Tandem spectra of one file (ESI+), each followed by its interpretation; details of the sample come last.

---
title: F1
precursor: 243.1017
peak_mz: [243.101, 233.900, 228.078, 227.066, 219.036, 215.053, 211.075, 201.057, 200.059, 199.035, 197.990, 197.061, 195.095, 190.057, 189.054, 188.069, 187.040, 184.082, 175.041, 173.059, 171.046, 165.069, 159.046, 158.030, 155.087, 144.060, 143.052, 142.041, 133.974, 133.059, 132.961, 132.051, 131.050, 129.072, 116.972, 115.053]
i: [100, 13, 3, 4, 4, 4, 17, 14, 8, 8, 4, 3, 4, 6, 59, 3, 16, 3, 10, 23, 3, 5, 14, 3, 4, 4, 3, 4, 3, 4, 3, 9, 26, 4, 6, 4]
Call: The ion is C15H15O3+. Retention 12.6 min.

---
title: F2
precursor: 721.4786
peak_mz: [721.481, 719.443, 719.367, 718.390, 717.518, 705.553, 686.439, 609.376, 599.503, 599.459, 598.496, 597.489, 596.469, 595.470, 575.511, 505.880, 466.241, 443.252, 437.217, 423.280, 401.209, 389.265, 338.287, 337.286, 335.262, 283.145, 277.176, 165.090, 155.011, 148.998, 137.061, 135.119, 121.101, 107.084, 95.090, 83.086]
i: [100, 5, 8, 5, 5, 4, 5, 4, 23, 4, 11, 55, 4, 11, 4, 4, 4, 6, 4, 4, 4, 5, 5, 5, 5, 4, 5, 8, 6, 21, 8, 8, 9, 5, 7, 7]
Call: Ion formula probably C41H70O8P+. A better scan would help confirm this. Retention 12.6 min.

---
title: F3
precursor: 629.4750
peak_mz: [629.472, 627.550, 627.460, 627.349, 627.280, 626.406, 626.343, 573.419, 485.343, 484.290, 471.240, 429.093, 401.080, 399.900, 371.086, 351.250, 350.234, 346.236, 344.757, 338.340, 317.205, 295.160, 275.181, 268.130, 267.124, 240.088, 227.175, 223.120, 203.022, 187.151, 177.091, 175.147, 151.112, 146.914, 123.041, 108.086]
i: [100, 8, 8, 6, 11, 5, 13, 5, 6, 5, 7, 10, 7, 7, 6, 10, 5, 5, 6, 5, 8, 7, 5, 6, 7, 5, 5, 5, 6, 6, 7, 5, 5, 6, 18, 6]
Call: Ion formula probably C37H66NaO6+. A better scan would help confirm this. Retention 12.4 min.

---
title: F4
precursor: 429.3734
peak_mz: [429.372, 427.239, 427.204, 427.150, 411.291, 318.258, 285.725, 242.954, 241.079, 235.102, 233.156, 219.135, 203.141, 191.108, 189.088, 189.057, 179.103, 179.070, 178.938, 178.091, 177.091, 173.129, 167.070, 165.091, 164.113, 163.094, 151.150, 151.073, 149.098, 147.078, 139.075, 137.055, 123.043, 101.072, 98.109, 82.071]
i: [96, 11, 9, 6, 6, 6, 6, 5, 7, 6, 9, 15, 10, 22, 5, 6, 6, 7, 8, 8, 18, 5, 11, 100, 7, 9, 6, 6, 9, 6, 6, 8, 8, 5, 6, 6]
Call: Ion formula probably C29H49O2+. Retention 12.5 min.

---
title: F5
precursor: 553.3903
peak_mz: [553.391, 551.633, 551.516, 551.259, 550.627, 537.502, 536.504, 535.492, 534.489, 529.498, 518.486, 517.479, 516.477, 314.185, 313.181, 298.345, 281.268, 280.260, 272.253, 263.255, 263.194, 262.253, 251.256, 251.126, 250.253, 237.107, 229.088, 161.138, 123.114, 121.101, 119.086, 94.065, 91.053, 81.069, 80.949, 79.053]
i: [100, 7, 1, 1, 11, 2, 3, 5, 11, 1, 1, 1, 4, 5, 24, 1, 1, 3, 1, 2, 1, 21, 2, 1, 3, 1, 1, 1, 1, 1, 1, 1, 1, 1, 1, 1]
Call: The ion is C30H58NaO5S+. This ion alone may not settle the call. Retention 12.5 min.

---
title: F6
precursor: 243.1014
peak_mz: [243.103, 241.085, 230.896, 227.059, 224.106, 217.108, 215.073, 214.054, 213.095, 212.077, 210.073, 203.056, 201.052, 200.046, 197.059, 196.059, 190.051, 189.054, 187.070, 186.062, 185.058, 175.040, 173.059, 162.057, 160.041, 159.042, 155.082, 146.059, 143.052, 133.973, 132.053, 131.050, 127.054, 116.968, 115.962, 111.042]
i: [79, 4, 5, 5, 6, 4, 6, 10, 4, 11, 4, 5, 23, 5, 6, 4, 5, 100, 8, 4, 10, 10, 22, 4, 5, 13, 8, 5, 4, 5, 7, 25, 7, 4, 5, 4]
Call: Ranked ion formulas (unconfirmed): C15H15O3+ (32% of fragment height). If C15H15O3+: fragment formulas: 197.059 C13H9O2+, 189.054 C11H9O3+, 173.059 C11H9O2+, 131.050 C9H7O+, 127.054 C10H7+. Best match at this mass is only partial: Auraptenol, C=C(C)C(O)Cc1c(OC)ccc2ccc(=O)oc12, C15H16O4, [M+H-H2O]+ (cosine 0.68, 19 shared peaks). Retention 12.6 min.

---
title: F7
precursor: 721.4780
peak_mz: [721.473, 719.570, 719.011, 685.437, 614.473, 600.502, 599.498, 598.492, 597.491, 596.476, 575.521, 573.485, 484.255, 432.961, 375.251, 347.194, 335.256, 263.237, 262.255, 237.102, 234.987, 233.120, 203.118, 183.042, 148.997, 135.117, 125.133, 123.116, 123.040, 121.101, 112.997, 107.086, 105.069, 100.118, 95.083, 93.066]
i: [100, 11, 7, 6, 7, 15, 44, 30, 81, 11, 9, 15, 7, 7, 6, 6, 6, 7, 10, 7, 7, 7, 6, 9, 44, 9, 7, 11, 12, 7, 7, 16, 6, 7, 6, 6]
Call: Fragments with one fitting formula: 135.117 C10H15+, 123.116 C9H15+, 121.101 C9H13+. Retention 12.5 min.

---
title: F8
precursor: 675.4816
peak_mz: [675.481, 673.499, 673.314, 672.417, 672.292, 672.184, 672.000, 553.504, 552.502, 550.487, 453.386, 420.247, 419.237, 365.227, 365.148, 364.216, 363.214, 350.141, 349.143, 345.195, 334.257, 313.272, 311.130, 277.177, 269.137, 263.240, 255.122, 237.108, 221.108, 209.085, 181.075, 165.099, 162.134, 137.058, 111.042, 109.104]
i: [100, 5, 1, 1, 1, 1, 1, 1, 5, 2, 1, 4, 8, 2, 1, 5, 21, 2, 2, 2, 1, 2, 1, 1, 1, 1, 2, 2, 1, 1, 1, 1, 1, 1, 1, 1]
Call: Ion formula probably C38H68NaO8+. Estimated probability 0.59. Retention 12.5 min.
Ranked candidates for C38H68O8 [M+Na]+: CCCCCCCCCCCCCCCC(=O)OCC(OC(=O)CCCCCCCCCCCCCCC)C1OC(=O)C(O)=C1O: 9% | CCCCCCCCCCCCCCCC(=O)OCC(O)C1OC(=O)C(OC(=O)CCCCCCCCCCCCCCC)=C1O: 8% | not listed: 83%
Peak formulas, by exact mass: 111.042 C4H8NaO2+ | 237.108 C11H18NaO4+ | 255.122 C13H19O5+ | 269.137 C14H21O5+ | 277.177 C15H26NaO3+ | 313.272 C19H37O3+ | 365.227 C19H34NaO5+ | 419.237 C22H36NaO6+ | 420.247 C22H37NaO6+• | 675.481 C38H68NaO8+ precursor

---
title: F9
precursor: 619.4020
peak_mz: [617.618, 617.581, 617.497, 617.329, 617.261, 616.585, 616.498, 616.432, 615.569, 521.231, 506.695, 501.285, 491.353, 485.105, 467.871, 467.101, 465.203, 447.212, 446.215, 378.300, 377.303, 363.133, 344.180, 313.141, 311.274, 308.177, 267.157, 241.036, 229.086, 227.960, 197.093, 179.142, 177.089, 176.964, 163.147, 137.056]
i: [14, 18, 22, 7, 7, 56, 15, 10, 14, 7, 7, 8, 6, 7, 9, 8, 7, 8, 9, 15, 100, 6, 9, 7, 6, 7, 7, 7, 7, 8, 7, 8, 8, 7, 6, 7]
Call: Fragments with one fitting formula: 163.147 C12H19+. Retention 12.4 min.

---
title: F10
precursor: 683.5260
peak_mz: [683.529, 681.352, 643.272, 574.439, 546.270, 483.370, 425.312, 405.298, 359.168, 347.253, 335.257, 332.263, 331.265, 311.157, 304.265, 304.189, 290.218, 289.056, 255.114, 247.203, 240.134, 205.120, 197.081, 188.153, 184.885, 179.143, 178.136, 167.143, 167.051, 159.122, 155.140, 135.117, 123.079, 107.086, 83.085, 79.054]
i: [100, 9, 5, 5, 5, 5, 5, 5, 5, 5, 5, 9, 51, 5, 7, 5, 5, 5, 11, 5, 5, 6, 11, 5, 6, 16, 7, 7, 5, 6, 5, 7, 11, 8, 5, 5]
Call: Fragments with one fitting formula: 135.117 C10H15+, 83.085 C6H11+, 79.054 C6H7+. Retention 12.4 min.

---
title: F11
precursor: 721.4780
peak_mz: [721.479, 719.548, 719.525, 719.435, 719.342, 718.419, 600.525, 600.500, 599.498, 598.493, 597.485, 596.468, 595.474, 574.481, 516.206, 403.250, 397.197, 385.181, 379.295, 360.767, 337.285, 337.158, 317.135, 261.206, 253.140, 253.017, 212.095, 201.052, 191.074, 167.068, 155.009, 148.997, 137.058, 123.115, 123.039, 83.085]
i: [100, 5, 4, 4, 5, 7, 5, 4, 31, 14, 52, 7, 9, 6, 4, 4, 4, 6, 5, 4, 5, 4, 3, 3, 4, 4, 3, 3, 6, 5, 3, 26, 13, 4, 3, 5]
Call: Ion formula probably C39H71NaO8P+. Estimated probability 0.58. Retention 12.6 min.
Ranked candidates for C39H71O8P [M+Na]+: CCCCC=CCCCCCCCC(=O)OCC(COP(=O)(O)OCC)OC(=O)CCCCCCCCCC=CCC=CCCCCC: 5% | CCCC=CCCCCCCCC(=O)OCC(COP(=O)(O)OCC)OC(=O)CCCCCCCCCC=CCC=CCCCCCC: 4% | not listed: 91%
Peak formulas, by exact mass: 83.085 C6H11+ | 148.997 C2H7NaO4P+ | 167.068 C7H12NaO3+ | 253.140 C12H22NaO4+ | 261.206 C14H29O4+ | 397.197 C17H34O8P+ | 597.485 C37H66NaO4+ | 598.493 C37H67NaO4+• | 599.498 C37H68NaO4+ | 721.479 C39H71NaO8P+ precursor

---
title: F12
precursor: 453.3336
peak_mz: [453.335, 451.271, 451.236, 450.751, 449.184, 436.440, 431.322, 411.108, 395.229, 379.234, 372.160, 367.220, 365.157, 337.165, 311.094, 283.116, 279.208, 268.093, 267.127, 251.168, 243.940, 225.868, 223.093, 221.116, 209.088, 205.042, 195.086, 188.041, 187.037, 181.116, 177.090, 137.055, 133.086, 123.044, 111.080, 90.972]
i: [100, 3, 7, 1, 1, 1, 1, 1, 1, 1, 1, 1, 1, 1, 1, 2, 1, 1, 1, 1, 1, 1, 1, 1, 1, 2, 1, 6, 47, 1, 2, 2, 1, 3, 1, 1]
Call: Fragments with one fitting formula: 123.044 C7H7O2+. Ranked ion formulas (unconfirmed): C23H50O6P+ (36% of fragment height). Retention 12.6 min.

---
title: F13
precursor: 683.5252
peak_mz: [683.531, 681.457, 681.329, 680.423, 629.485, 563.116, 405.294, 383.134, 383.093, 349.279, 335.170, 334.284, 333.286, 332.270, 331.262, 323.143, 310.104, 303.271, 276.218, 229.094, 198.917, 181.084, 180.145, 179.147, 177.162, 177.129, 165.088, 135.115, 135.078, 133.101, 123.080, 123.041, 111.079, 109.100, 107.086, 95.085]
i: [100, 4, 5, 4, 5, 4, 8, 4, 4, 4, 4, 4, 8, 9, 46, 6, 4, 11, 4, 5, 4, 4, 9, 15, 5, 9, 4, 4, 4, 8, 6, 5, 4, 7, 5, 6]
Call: Fragments with one fitting formula: 133.101 C10H13+, 123.080 C8H11O+, 95.085 C7H11+. Retention 12.4 min.

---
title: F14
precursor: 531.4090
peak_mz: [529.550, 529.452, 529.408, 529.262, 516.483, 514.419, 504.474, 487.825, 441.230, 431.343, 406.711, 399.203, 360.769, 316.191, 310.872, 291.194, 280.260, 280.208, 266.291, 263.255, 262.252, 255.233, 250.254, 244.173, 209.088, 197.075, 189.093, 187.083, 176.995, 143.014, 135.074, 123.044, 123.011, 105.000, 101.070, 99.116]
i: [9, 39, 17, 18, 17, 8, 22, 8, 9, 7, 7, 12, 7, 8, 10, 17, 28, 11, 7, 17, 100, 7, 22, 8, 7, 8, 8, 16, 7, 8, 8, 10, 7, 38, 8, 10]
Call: The ion is C30H59O5S+. A better scan would help confirm this. Much of the strong signal is not assigned to this ion. Retention 12.6 min.

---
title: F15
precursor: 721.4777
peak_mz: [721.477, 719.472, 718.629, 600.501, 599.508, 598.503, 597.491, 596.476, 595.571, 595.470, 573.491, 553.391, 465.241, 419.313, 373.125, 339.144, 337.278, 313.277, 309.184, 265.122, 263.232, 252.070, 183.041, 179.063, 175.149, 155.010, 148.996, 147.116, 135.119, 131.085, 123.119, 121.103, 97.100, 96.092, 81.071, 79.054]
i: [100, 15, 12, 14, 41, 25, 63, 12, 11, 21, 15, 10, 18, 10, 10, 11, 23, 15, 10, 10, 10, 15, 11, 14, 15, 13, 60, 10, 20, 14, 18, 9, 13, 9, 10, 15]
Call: The ion is C41H70O8P+. A better scan would help confirm this. Retention 12.5 min.

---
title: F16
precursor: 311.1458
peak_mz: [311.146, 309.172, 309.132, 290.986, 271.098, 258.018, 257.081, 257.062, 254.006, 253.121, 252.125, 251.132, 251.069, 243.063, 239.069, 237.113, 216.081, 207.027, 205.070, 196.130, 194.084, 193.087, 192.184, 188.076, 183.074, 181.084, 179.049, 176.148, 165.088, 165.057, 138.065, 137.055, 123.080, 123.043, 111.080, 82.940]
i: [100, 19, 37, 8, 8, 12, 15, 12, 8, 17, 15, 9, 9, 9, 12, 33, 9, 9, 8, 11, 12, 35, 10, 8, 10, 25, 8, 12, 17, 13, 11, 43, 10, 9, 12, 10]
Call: Ion formula probably C14H24NaO6+. A better scan would help confirm this. Retention 12.6 min.

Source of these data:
Organism: Citrus sinensis
Mass spectrometer: maXis 4G
Preparation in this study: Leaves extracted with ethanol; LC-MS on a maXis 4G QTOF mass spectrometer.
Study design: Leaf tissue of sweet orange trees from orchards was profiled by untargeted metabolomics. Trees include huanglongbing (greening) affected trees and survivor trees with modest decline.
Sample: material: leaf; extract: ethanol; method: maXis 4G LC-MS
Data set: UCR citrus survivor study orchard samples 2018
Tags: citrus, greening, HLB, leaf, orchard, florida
